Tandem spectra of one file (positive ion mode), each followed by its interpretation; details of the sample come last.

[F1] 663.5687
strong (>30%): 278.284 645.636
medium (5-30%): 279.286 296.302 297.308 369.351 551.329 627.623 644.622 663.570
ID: The ion is C45H75O3+. This scan alone may not settle the call. Some main peaks are unassigned, so the spectrum may be mixed. Eluted at 8.6 min.

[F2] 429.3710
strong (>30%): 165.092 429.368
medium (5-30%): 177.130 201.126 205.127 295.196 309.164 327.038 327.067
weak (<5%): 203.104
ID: Unassigned. Eluted at 8.7 min.

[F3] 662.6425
strong (>30%): 278.284 [C19H36N+] 644.631 [C43H82NO2+ loss of H2O]
medium (5-30%): 296.292 626.625 [C43H80NO+ loss of 2 H2O] 662.640 [C43H84NO3+ (precursor)]
weak (<5%): 266.284
ID: A weak lead: Cer 43:2;O2, C43H83NO3, [M+H]+. Eluted at 8.7 min.

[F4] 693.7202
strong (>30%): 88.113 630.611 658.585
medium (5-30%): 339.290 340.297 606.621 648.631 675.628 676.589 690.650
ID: Likely inorganic or metal-containing ion. This scan alone may not settle the call. Eluted at 8.7 min.

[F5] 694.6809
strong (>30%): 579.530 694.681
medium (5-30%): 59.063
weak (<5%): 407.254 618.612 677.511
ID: Likely inorganic or metal-containing ion. Eluted at 8.7 min.

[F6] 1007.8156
strong (>30%): 282.282 [C18H36NO+] 611.530 906.720 990.784 [C59H109NO8P+ loss of NH3]
medium (5-30%): 310.306 583.515 611.556 618.591 [C37H81NO3P+] 722.514 [C41H73NO7P+] 990.839
ID: Ion C59H112N2O8P+, likely [M+NH4]+ of C59H108NO8P; structure open. This scan alone may not settle the call. Eluted at 8.7 min.

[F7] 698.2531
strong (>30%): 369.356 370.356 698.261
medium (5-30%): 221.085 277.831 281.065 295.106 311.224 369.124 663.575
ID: Likely siloxane background ion. This scan alone may not settle the call. Eluted at 8.7 min.

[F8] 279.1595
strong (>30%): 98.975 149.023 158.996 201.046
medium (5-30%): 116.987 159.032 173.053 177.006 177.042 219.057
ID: Probably not a sample metabolite as such: calcium adduct ion, CaC10H27N2O4+. Eluted at 8.8 min.

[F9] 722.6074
strong (>30%): 369.350 [C27H45+]
medium (5-30%): 370.356 687.564 705.497 722.610 [C47H80NO4+ (precursor)]
weak (<5%): 147.116 161.134 287.280 301.221 371.359
ID: Best ion formula, uncertain: C47H80NO4+. Another ion of the same compound would help confirm this. Eluted at 8.8 min.

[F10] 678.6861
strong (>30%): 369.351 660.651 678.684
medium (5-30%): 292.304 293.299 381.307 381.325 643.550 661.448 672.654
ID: Likely inorganic or metal-containing ion. This scan alone may not settle the call. Eluted at 8.9 min.

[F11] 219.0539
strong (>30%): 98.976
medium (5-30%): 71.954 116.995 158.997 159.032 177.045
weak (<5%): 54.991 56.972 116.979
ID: Likely metal adduct ion. Eluted at 8.9 min.

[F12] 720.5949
strong (>30%): 369.350 [C27H45+]
medium (5-30%): 313.157 [C23H21O+] 317.210 [C20H29O3+] 335.223 [C20H31O4+] 423.345 [C26H47O4+] 561.473 [C35H63NO4+•] 579.534 [C37H71O4+] 703.556 703.586
weak (<5%): 301.210
ID: Tentatively CCCCCC(O)C=CC1C(=O)C=CC1CC=CCCCC(=O)OC1CCC2(C)C(=CCC3C2CCC2(C)C(C(C)CCCC(C)C)CCC32)C1 (C47H74O4, [M+NH4]+). Likely class: Steroids and steroid derivatives. Eluted at 8.9 min.
Candidates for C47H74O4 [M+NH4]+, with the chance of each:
CCCCCC(O)C=CC1C(=O)C=CC1CC=CCCCC(=O)OC1CCC2(C)C(=CCC3C2CCC2(C)C(C(C)CCCC(C)C)CCC32)C1 57%
other 43%

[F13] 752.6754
strong (>30%): 88.112 102.128 429.372 549.485 [C35H65O4+] 632.635 [C42H82NO2+]
medium (5-30%): 264.272 430.378 577.510 [C36H67NO4+•] 735.608 752.687
ID: Best ion formula, uncertain: C46H90NO6+. Likely class: Glycerolipids. Eluted at 8.9 min.

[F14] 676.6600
strong (>30%): 658.646 [C44H84NO2+ loss of H2O] 676.651
medium (5-30%): 264.268 [C18H34N+] 292.300 [C20H38N+] 640.633
weak (<5%): 280.302 282.280 310.311 385.347 608.626
ID: A weak lead: Cer 44:2;O2, C44H85NO3, [M+H]+. Eluted at 9.0 min.

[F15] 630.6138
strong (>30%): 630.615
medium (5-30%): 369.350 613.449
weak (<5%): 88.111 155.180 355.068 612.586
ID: The ion is C40H81NNaO2+. Another ion of the same compound would help confirm this. Eluted at 9.0 min.

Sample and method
Organism: Homo sapiens
Material: plasma
Clinical group: metabolic syndrome
Time: visit 1
Title: Metabolomics Workbench ST000663 - GNPS - Metabolic Syndrome Plasma Lipidomics
Keywords: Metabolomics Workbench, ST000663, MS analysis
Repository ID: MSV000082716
